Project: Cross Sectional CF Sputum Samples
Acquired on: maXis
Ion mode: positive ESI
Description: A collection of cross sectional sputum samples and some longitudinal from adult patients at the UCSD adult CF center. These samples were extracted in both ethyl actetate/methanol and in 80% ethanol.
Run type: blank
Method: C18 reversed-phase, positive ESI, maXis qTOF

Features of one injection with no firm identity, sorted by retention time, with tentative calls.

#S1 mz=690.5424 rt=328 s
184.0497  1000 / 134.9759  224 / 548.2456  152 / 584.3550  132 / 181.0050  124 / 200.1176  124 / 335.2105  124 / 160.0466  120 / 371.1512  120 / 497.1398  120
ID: Tentatively the lipid PC O-30:1 (C38H76NO7P, [M+H]+).

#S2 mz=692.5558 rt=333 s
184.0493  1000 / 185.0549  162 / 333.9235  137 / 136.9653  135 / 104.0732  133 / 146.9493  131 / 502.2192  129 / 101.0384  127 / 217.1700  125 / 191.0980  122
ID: Low-mass fragments fit 101.0384 C8H5+.

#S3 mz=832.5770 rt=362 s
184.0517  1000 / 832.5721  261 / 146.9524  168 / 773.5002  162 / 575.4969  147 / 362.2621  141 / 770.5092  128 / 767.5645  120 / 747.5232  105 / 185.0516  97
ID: Neutral losses: C3H9N to 773.5002.

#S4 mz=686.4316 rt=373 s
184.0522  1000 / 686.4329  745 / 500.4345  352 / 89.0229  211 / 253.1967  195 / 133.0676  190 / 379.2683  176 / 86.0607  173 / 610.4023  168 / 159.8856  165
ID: Low-mass fragments fit 89.0229 C3H5O3+, 86.0607 C4H8NO+.

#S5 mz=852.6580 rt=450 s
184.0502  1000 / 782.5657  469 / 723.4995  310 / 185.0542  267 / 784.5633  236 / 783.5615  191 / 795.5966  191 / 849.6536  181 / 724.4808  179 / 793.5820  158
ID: Neutral losses: C3H9N to 793.5820.
